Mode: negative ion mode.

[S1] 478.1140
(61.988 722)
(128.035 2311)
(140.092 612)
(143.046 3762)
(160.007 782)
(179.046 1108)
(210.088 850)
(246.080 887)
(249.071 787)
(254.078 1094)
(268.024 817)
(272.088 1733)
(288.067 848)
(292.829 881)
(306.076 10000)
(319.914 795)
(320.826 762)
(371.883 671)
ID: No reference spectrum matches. Candidate ion formulas, none certain: C17H24N3O11S-, score 0.25. Observed at 246 s. Collision energy 35.

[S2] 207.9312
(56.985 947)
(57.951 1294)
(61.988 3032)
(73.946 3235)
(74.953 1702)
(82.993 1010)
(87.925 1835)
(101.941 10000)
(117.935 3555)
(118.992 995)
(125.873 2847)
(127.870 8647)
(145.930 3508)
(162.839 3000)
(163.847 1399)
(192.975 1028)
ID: Likely inorganic or metal-containing ion. Confidence 0.80. Observed at 250 s. Collision energy 35.

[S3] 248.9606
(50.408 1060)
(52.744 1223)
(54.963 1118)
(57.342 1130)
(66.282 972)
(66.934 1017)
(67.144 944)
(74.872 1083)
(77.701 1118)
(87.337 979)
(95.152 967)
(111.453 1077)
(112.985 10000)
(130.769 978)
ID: Likely inorganic or metal-containing ion. A better scan would help confirm this. Confidence 0.78. Observed at 257 s. Collision energy 35.

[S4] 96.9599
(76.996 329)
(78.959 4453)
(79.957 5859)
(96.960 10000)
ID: Likely inorganic or metal-containing ion. A better scan would help confirm this. Confidence 0.78. Observed at 255 s. Collision energy 35.

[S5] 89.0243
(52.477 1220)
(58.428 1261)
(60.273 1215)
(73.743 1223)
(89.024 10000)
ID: Best ion formula, uncertain: C3H5O3-. A better scan would help confirm this. Observed at 250 s. Collision energy 35.

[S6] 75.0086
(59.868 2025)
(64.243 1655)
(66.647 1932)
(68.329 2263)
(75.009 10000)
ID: The ion is C2H3O3-. A better scan would help confirm this. Observed at 253 s. Collision energy 35.

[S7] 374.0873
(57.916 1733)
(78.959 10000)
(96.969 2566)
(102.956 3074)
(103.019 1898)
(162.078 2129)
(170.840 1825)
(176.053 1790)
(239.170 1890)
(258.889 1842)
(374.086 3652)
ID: Best ion formula, uncertain: C12H17N5O7P-. Confidence 0.65. Observed at 252 s. Collision energy 35.
Candidates for C12H18N5O7P [M-H]-, with the chance of each: N(6),N(6)-dimethyl-AMP, CN(C)c1ncnc2c1ncn2C1OC(COP(=O)(O)O)C(O)C1O: 9%; CCOc1nc(N)c2ncn(C3OC(COP(=O)(O)O)CC3O)c2n1 (in silico): 4%; other: 87%
Annotated peaks: 78.959 O3P-; 96.969 H2O4P-; 162.078 C7H8N5-; 374.086 C12H17N5O7P- (precursor)

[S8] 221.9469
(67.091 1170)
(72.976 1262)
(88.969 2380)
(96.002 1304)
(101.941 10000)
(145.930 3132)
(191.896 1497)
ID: Likely metal adduct ion. Confidence 0.60. Observed at 254 s. Collision energy 35.

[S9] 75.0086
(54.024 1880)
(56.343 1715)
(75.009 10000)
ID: The ion is C2H3O3-. A better scan would help confirm this. Observed at 248 s. Collision energy 35.

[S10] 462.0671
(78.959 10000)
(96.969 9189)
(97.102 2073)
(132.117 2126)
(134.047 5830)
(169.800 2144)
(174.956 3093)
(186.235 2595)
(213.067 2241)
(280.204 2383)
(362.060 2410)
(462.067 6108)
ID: Likely N(6)-(1,2-dicarboxyethyl)-AMP, O=C(O)CC(Nc1ncnc2c1ncn2C1OC(COP(=O)(O)O)C(O)C1O)C(=O)O (C14H18N5O11P, [M-H]-). Confidence 0.76. Observed at 256 s. Collision energy 35.
Candidates for C14H18N5O11P [M-H]-, with the chance of each: N(6)-(1,2-dicarboxyethyl)-AMP, O=C(O)CC(Nc1ncnc2c1ncn2C1OC(COP(=O)(O)O)C(O)C1O)C(=O)O: 76%; other: 24%
Annotated peaks: 78.959 O3P- metaphosphate; 96.969 H2O4P- dihydrogen phosphate; 97.102 C7H13-; 134.047 C5H4N5- deprotonated adenine; 213.067 C12H9N2O2-; 462.067 C14H17N5O11P- (precursor)

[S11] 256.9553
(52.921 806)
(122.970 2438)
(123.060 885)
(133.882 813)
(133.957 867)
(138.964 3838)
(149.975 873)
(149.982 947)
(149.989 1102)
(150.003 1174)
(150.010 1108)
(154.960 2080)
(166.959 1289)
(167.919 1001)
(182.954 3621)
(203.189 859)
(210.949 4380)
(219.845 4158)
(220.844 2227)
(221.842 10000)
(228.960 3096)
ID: Likely inorganic or metal-containing ion. Confidence 0.80. Observed at 253 s. Collision energy 35.

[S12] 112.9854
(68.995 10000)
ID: [M-H]- of C2HF3O2; best candidate, uncertain: Trifluoroacetic acid, O=C(O)C(F)(F)F. Confidence 0.58. Observed at 253 s. Collision energy 35.
Candidates for C2HF3O2 [M-H]-, with the chance of each: Trifluoroacetic acid, O=C(O)C(F)(F)F: 58%; other: 42%
Annotated peaks: 68.995 CF3- (loss of CO2)

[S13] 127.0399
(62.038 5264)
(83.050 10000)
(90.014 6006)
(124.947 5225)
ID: Best ion formula, uncertain: C6H7O3-. Observed at 254 s. Collision energy 35.

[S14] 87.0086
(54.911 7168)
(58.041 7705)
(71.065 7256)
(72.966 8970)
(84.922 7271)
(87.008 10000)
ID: Likely inorganic or metal-containing ion. Confidence 0.65. Observed at 250 s. Collision energy 35.

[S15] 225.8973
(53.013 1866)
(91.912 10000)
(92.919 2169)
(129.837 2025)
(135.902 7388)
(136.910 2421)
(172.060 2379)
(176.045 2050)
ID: Likely inorganic or metal-containing ion. Confidence 0.80. Observed at 252 s. Collision energy 35.

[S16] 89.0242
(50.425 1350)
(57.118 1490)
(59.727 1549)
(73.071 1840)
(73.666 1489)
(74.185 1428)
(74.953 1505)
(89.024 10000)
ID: The ion is C3H5O3-. A better scan would help confirm this. Some main peaks are unassigned, so the spectrum may be mixed. Observed at 255 s. Collision energy 35.

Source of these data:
Species: Vibrio cholerae
MS platform: Thermo Fusion Orbitrap
Study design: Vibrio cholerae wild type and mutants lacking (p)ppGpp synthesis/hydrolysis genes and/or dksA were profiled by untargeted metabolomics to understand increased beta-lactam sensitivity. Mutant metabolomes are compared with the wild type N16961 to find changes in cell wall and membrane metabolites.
This injection: strain: N16961 background; material: bacterial cells; method: rp neg; factor: mutanat; sample source: Bacterial origin
Dataset: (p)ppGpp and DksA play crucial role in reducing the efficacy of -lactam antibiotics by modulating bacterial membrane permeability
